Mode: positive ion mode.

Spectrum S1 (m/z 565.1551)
strong (>30%): 379.0811 397.0916 [C21H17O8+] 409.0916 325.0705 [C18H13O6+] 469.1131 [C24H21O10+] 451.1023 [C24H19O9+] 529.1340 [C26H25O12+] 457.1122 [C23H21O10+] 511.1238 [C26H23O11+] 427.1025 [C22H19O9+] 337.0705 [C19H13O6+] 493.1129 [C26H21O10+]
medium (5-30%): 439.1021 [C23H19O9+] 421.0913 [C23H17O8+]
Annotation: Composition C26H29O14+; not identified further. Class: Flavonoids. Confidence 1.00. Retention 4.1 min.

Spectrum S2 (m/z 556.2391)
strong (>30%): 137.0598 [C8H9O2+] 163.0753 [C10H11O2+] 179.0703 [C10H11O3+] 161.0597 [C10H9O2+] 175.0754 [C11H11O2+] 309.1120 151.0755 [C9H11O2+]
medium (5-30%): 119.0494 [C8H7O+] 131.0493 [C9H7O+] 311.1279 187.0754 [C12H11O2+] 193.0860 [C11H13O3+] 147.0442 [C9H7O2+] 205.0859 [C12H13O3+]
Annotation: Tentatively COc1cc(C(OC2OC(CO)C(O)C(O)C2O)C(CO)Oc2ccc(C=CCO)cc2OC)ccc1O or a related isomer (C26H34O12, [M+NH4]+). Confidence 0.53. Retention 4.1 min.
Possible structures for C26H34O12 [M+NH4]+ (probability): Citrusin A, COc1cc(C=CCO)ccc1OC(CO)C(O)c1ccc(OC2OC(CO)C(O)C(O)C2O)c(OC)c1, p=0.30; COc1ccc(C(OC2OC(CO)C(O)C(O)C2O)C(CO)Oc2ccc(C=CCO)cc2OC)cc1O, p=0.13; COc1cc(C(OC2OC(CO)C(O)C(O)C2O)C(CO)Oc2ccc(C=CCO)cc2OC)ccc1O, p=0.11; COc1cc(C(O)C(CO)Oc2ccc(C=CCOC3OC(CO)C(O)C(O)C3O)cc2OC)ccc1O, p=0.07; COc1cc(C(O)C(COC2OC(CO)C(O)C(O)C2O)Oc2ccc(C=CCO)cc2OC)ccc1O, p=0.07; none of these, p=0.32

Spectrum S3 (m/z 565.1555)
strong (>30%): 379.0804 397.0924 [C21H17O8+] 409.0917 427.1026 [C22H19O9+] 529.1342 [C26H25O12+] 325.0701 [C18H13O6+] 469.1121 [C24H21O10+] 451.1017 [C24H19O9+] 457.1126 [C23H21O10+] 391.0804 493.1136 [C26H21O10+] 337.0690 511.1259 421.0927 [C23H17O8+]
Annotation: Composition C26H29O14+; not identified further. Class: Flavonoids. Confidence 1.00. Retention 4.1 min.

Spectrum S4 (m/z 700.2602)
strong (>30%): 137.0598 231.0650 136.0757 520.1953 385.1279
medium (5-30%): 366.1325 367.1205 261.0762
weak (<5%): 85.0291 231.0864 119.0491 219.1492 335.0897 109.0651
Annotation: Small ions: 137.0598 C8H9O2+, 136.0757 C8H10NO+. Retention 4.1 min.

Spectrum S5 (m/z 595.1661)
strong (>30%): 409.0914 427.1020 [C22H19O9+] 355.0811 [C19H15O7+] 439.1024 499.1237 [C25H23O11+] 367.0803 457.1138 [C23H21O10+] 523.1234 [C27H23O11+] 451.1015 [C24H19O9+] 487.1203 541.1357 [C27H25O12+]
medium (5-30%): 481.1127 [C25H21O10+] 559.1440 [C27H27O13+] 475.1202
Annotation: Composition C27H31O15+; not identified further. Confidence 1.00. Retention 4.1 min.

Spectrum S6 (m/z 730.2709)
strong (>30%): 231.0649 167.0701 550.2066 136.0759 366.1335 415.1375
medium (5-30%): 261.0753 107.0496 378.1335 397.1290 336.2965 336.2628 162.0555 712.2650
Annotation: Losses from the precursor: C6H12O6 to 550.2066. Small ions: 136.0759 C8H10NO+, 107.0496 C7H7O+. Retention 4.1 min.

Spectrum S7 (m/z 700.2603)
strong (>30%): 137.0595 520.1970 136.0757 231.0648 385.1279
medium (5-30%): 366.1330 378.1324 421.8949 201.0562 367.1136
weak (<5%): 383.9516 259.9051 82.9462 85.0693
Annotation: Losses from the precursor: C6H12O6 to 520.1970. Small ions: 136.0757 C8H10NO+. Retention 4.1 min.

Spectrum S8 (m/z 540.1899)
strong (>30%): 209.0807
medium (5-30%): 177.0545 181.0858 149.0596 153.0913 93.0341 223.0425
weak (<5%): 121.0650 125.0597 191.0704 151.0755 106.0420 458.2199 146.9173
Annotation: Small ions: 153.0913 C9H13O2+. Tentative formulas, best first: C28H31ClN3O6+ (score 0.13, explains 88%). Retention 4.2 min.

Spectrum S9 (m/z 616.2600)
strong (>30%): 209.0807 [C11H13O4+]
medium (5-30%): 193.0862 [C11H13O3+] 161.0597 [C10H9O2+] 181.0856 [C10H13O3+] 177.0545 [C10H9O3+] 191.0702 [C11H11O3+] 149.0601 [C9H9O2+]
weak (<5%): 153.0912 212.2444 90.9474
Annotation: Tentatively COc1cc(C=CCO)cc(OC)c1OC(CO)C(O)c1cc(OC)c(OC2OC(CO)C(O)C(O)C2O)c(OC)c1 or a related isomer (C28H38O14, [M+NH4]+). Class: Lignan glycosides. Confidence 0.52. Retention 4.2 min.
Possible structures for C28H38O14 [M+NH4]+ (probability): COc1cc(C=CCO)cc(OC)c1OC(CO)C(O)c1cc(OC)c(OC2OC(CO)C(O)C(O)C2O)c(OC)c1, p=0.11; COc1cc(C(O)C(COC2OC(CO)C(O)C(O)C2O)Oc2c(OC)cc(C=CCO)cc2OC)cc(OC)c1O, p=0.09; COc1cc(C(O)C(CO)Oc2c(OC)cc(C=CCOC3OC(CO)C(O)C(O)C3O)cc2OC)cc(OC)c1O, p=0.04; COc1cc(C(O)C(COC2C(O)OC(CO)C(O)C2O)Oc2c(OC)cc(C=CCO)cc2OC)cc(OC)c1O, p=0.03; none of these, p=0.73

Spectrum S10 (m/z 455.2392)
strong (>30%): 455.2389 [C22H35N2O8+ precursor] 163.0390 [C9H7O3+] 234.1123 [C13H16NO3+]
medium (5-30%): 72.0814 [C4H10N+] 293.2065 [C13H29N2O5+] 222.1333 [C9H20NO5+] 276.1804 [C13H26NO5+] 317.1479 [C14H23NO7+•] 155.1176 [C8H15N2O+]
weak (<5%): 437.2299 251.1391 [C13H19N2O3+] 70.0658 [C4H8N+] 293.1484 219.1336 [C9H19N2O4+]
Annotation: Ion C22H35N2O8+, likely [M+H]+ of C22H34N2O8; structure open. Confidence 0.81. Retention 4.2 min.

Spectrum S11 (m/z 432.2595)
strong (>30%): 137.0961 [C9H13O+] 107.0858 [C8H11+] 207.1375 [C13H19O2+] 189.1276 [C13H17O+]
medium (5-30%): 225.1490 [C13H21O3+] 336.2951 147.1173 [C11H15+] 400.2208 59.0498 [C3H7O+] 153.0899 101.0605 [C5H9O2+] 107.8503 136.1643 57.9448
Annotation: Ion formula probably C21H38NO8+. Confidence 0.51. Retention 4.2 min.

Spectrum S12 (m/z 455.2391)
strong (>30%): 455.2370 [C22H35N2O8+ precursor] 163.0388 [C9H7O3+] 234.1118 [C13H16NO3+]
medium (5-30%): 293.2067 [C13H29N2O5+] 72.0814 [C4H10N+] 222.1337 [C9H20NO5+] 276.1802 [C13H26NO5+] 155.1177 [C8H15N2O+]
weak (<5%): 293.1494 [C15H21N2O4+] 310.6631 248.3082 274.0511 74.9405 219.1325
Annotation: Ion C22H35N2O8+, likely [M+H]+ of C22H34N2O8; structure open. Confidence 0.80. Retention 4.2 min.

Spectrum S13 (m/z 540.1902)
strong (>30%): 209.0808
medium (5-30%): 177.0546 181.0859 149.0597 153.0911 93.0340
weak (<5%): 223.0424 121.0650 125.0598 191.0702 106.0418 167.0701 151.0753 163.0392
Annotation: Tentative formulas, best first: C19H35NNaO15+ (score 0.54, explains 100%); C25H34NO10S+ (score 0.40, explains 100%). If right, neutral C19H35NO15, [M+Na]+. Under C19H35NNaO15+: main product ions: 223.0424 C5H12NaO8+, 209.0808 C11H13O4+, 181.0859 C10H13O3+, 177.0546 C10H9O3+, 153.0911 C9H13O2+, 149.0597 C9H9O2+, 93.0340 C6H5O+. Retention 4.2 min.

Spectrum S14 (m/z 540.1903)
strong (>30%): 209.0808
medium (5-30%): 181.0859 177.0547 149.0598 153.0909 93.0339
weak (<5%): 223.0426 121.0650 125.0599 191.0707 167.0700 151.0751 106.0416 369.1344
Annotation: Tentative formulas, best first: C19H35NNaO15+ (score 0.50, explains 97%); C25H34NO10S+ (score 0.34, explains 100%). If right, neutral C19H35NO15, [M+Na]+. Under C19H35NNaO15+: main product ions: 223.0426 C5H12NaO8+, 209.0808 C11H13O4+, 181.0859 C10H13O3+, 177.0547 C10H9O3+, 153.0909 C9H13O2+, 149.0598 C9H9O2+, 93.0339 C6H5O+. Retention 4.2 min.

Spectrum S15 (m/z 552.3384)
strong (>30%): 372.2743 [C20H38NO5+] 354.2637 [C20H36NO4+] 104.0710 [C4H10NO2+] 336.2534 390.2848 [C20H40NO6+]
weak (<5%): 167.0708 508.0687
Annotation: Ion C26H50NO11+, likely [M+H]+ of C26H49NO11; structure open. Class: Fatty Acyls. Confidence 0.82. Retention 4.2 min.

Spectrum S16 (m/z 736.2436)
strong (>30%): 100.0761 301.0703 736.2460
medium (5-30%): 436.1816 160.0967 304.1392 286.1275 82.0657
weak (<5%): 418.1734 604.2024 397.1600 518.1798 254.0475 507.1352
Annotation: Small ions: 160.0967 C7H14NO3+, 100.0761 C5H10NO+. Retention 4.3 min.

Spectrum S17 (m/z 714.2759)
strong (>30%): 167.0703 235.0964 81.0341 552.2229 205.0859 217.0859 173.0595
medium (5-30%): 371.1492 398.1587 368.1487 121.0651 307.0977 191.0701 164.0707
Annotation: Losses from the precursor: C6H10O5 to 552.2229. Small ions: 167.0703 C9H11O3+, 121.0651 C8H9O+. Retention 4.3 min.

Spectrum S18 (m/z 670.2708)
strong (>30%): 137.0597 [C8H9O2+] 311.1277 [C19H19O4+] 175.0754 [C11H11O2+]
medium (5-30%): 161.0596 [C10H9O2+] 341.1382 [C20H21O5+] 279.1010 [C18H15O3+] 115.0391 [C5H7O3+] 133.0495 [C5H9O4+] 323.1278 [C20H19O4+] 193.0859 [C11H13O3+] 97.0290 [C5H5O2+] 329.1389 [C19H21O5+] 87.0446 [C4H7O2+] 149.0598 [C9H9O2+]
Annotation: Tentatively COc1cc(C2Oc3c(OC)cc(C=CCO)cc3C2CO)ccc1OC1OC(CO)C(O)C(O)C1OC1OCC(O)(CO)C1O or a related isomer (C31H40O15, [M+NH4]+). Class: 2-arylbenzofuran flavonoids. Confidence 0.52. Retention 4.3 min.
Possible structures for C31H40O15 [M+NH4]+ (probability): COc1cc(C2Oc3c(OC)cc(C=CCO)cc3C2CO)ccc1OC1OC(CO)C(O)C(O)C1OC1OCC(O)(CO)C1O, p=0.34; COc1cc(C2OCC3C(c4ccc(OC5OCC(O)(CO)C5O)c(OC)c4)OCC23)ccc1OC1OC(CO)C(O)C(O)C1O, p=0.05; none of these, p=0.61

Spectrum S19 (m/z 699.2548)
strong (>30%): 429.1183 [C22H21O9+] 383.1123 [C21H19O7+]
medium (5-30%): 231.0654 [C13H11O4+] 411.1087 [C22H19O8+] 546.1760 [C30H28NO9+] 392.1133 [C22H18NO6+] 205.0865 [C12H13O3+] 162.0553 [C9H8NO2+] 518.1804 [C29H28NO8+] 181.0499 [C9H9O4+] 136.0758 [C8H10NO+] 429.1732 336.2918 319.1183 [C17H19O6+]
Annotation: Ion formula probably C38H39N2O11+. This ion alone may not settle the call. Confidence 0.82. Retention 4.3 min.

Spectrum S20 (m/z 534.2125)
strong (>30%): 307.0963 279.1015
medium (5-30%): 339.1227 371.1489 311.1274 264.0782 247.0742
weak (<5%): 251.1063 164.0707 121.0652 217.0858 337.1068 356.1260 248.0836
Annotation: Tentative formulas, best first: C30H32NO8+ (score 0.87, explains 93%). If right, neutral C30H31NO8, [M+H]+. Under C30H32NO8+: main product ions: 371.1489 C21H23O6+, 339.1227 C20H19O5+, 311.1274 C19H19O4+, 307.0963 C19H15O4+, 279.1015 C18H15O3+, 251.1063 C17H15O2+, 164.0707 C9H10NO2+, 121.0652 C8H9O+. Retention 4.3 min.

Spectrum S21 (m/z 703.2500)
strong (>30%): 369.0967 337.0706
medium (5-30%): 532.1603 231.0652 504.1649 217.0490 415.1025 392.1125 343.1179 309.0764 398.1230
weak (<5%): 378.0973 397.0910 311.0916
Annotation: Tentative formulas, best first: C37H39N2O12+ (score 0.24, explains 92%). Retention 4.3 min.

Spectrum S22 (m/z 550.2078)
strong (>30%): 217.0858 [C13H13O3+] 307.0963 [C19H15O4+] 167.0701 [C9H11O3+] 370.2581 162.0549 [C9H8NO2+]
medium (5-30%): 339.1222 [C20H19O5+] 279.1013 [C18H15O3+] 371.1475 136.0755 [C8H10NO+] 337.1081 [C20H17O5+] 107.0494 [C7H7O+] 378.1340 [C22H20NO5+] 396.1437 [C22H22NO6+] 388.2684
Annotation: Ion formula probably C30H32NO9+. Confidence 0.76. Retention 4.3 min.

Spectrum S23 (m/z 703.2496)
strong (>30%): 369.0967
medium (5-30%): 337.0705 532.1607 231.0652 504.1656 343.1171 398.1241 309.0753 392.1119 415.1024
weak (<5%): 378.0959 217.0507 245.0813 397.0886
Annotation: Not annotated. Retention 4.4 min.

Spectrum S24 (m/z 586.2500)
strong (>30%): 209.0809 [C11H13O4+] 181.0860 [C10H13O3+]
medium (5-30%): 163.0755 [C10H11O2+] 177.0546 [C10H9O3+] 149.0599 [C9H9O2+] 153.0911 [C9H13O2+] 137.0601 [C8H9O2+] 261.0759 [C14H13O5+] 546.8286 115.8574
Annotation: Tentatively Citrusin B, COc1cc(C(O)C(CO)Oc2c(OC)cc(C=CCO)cc2OC)ccc1OC1OC(CO)C(O)C(O)C1O or a related isomer (C27H36O13, [M+NH4]+). Confidence 0.52. Retention 4.4 min.
Possible structures for C27H36O13 [M+NH4]+ (probability): Citrusin B, COc1cc(C(O)C(CO)Oc2c(OC)cc(C=CCO)cc2OC)ccc1OC1OC(CO)C(O)C(O)C1O, p=0.30; Guaiacylglycerol beta-sinapyl ether 7-O-glucoside, COc1cc(C(OC2OC(CO)C(O)C(O)C2O)C(CO)Oc2c(OC)cc(C=CCO)cc2OC)ccc1O, p=0.11; COc1cc(C(O)C(CO)Oc2c(OC)cc(C=CCOC3OC(CO)C(O)C(O)C3O)cc2OC)ccc1O, p=0.03; none of these, p=0.56

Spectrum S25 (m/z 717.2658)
strong (>30%): 319.1176 [C17H19O6+] 231.0651 [C13H11O4+]
medium (5-30%): 383.1124 [C21H19O7+] 392.1130 [C22H18NO6+] 429.1181 [C22H21O9+] 546.1763 [C30H28NO9+] 411.1070 [C22H19O8+] 351.0867 [C20H15O6+] 136.0757 [C8H10NO+] 228.0659 [C13H10NO3+] 246.0757 [C13H12NO4+] 331.1182 [C18H19O6+] 181.0495 [C9H9O4+] 440.1349 [C23H22NO8+]
Annotation: Ion C38H41N2O12+, likely [M+H]+ of C38H40N2O12; structure open. Class: Aryltetralin lignans. A better scan would help confirm this. Confidence 0.83. Retention 4.4 min.
Possible structures for C38H40N2O12 [M+H]+ (probability): COc1cc(C2c3c(cc(OC)c(O)c3OC)C=C(C(=O)NCC(O)c3ccc(O)cc3)C2C(=O)NCC(O)c2ccc(O)cc2)cc(OC)c1O (in silico), p=0.16; none of these, p=0.84

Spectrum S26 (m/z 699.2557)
strong (>30%): 319.1174 [C17H19O6+] 392.1127 [C22H18NO6+]
medium (5-30%): 546.1751 [C30H28NO9+] 383.1114 331.1174 [C18H19O6+] 231.0648 [C13H11O4+] 136.0758 [C8H10NO+] 366.1335 [C21H20NO5+] 429.1148 [C17H21N2O11+] 382.1288 [C21H20NO6+] 164.0708 [C9H10NO2+] 440.1342 [C23H22NO8+] 219.0651 [C12H11O4+] 518.1806 [C29H28NO8+]
Annotation: Ion formula probably C38H39N2O11+. This ion alone may not settle the call. Confidence 0.85. Retention 4.4 min.

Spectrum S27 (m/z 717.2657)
strong (>30%): 319.1176 [C17H19O6+] 383.1122 [C21H19O7+] 231.0651 [C13H11O4+] 392.1127 [C22H18NO6+] 351.0862 [C20H15O6+]
medium (5-30%): 546.1755 [C30H28NO9+] 429.1181 [C22H21O9+] 518.1805 [C29H28NO8+] 357.1330 [C20H21O6+] 411.1069 [C22H19O8+] 246.0756 [C13H12NO4+] 331.1154 228.0649 [C13H10NO3+] 381.1434
Annotation: Ion C38H41N2O12+, likely [M+H]+ of C38H40N2O12; structure open. Class: Aryltetralin lignans. Confidence 0.85. Retention 4.4 min.
Possible structures for C38H40N2O12 [M+H]+ (probability): COc1cc(C2c3c(cc(OC)c(O)c3OC)C=C(C(=O)NCC(O)c3ccc(O)cc3)C2C(=O)NCC(O)c2ccc(O)cc2)cc(OC)c1O (in silico), p=0.20; none of these, p=0.80

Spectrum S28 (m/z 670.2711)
strong (>30%): 311.1277 [C19H19O4+] 279.1014 [C18H15O3+] 137.0598 [C8H9O2+]
medium (5-30%): 251.1070 [C17H15O2+] 175.0751 [C11H11O2+] 161.0596 [C10H9O2+] 133.0498 [C5H9O4+] 115.0393 [C5H7O3+] 323.1275 [C20H19O4+] 87.0445 [C4H7O2+] 187.0753 [C12H11O2+] 97.0290 [C5H5O2+] 341.1379 [C20H21O5+]
weak (<5%): 291.0993
Annotation: Tentatively COc1cc(C2Oc3c(OC)cc(C=CCOC4OC(CO)C(O)C(O)C4OC4OCC(O)(CO)C4O)cc3C2CO)ccc1O or a related isomer (C31H40O15, [M+NH4]+). Class: 2-arylbenzofuran flavonoids. Confidence 0.52. Retention 4.4 min.
Possible structures for C31H40O15 [M+NH4]+ (probability): COc1cc(C2Oc3c(OC)cc(C=CCO)cc3C2CO)ccc1OC1OC(CO)C(O)C(O)C1OC1OCC(O)(CO)C1O, p=0.30; COc1cc(C2Oc3c(OC)cc(C=CCOC4OC(CO)C(O)C(O)C4OC4OCC(O)(CO)C4O)cc3C2CO)ccc1O, p=0.09; COc1cc(C2Oc3c(OC)cc(C=CCOC4OC(COC5OCC(O)(CO)C5O)C(O)C(O)C4O)cc3C2CO)ccc1O, p=0.05; none of these, p=0.56

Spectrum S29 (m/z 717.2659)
strong (>30%): 319.1177 [C17H19O6+] 383.1120 [C21H19O7+] 351.0862 [C20H15O6+] 231.0650 [C13H11O4+] 546.1769 [C30H28NO9+]
medium (5-30%): 392.1126 [C22H18NO6+] 518.1830 [C32H26N2O5+•] 357.1343 [C20H21O6+] 228.0663 [C13H10NO3+] 246.0752 [C13H12NO4+] 136.0757 [C8H10NO+] 440.1356 [C23H22NO8+] 412.1378 411.1080 [C22H19O8+]
Annotation: Ion C38H41N2O12+, likely [M+H]+ of C38H40N2O12; structure open. Class: Aryltetralin lignans. Confidence 0.86. Retention 4.4 min.
Possible structures for C38H40N2O12 [M+H]+ (probability): COc1cc(C2c3c(cc(OC)c(O)c3OC)C=C(C(=O)NCC(O)c3ccc(O)cc3)C2C(=O)NCC(O)c2ccc(O)cc2)cc(OC)c1O (in silico), p=0.20; none of these, p=0.80

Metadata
Sample origin: Capsicum annuum
Mass spectrometer: Orbitrap Fusion
Sample: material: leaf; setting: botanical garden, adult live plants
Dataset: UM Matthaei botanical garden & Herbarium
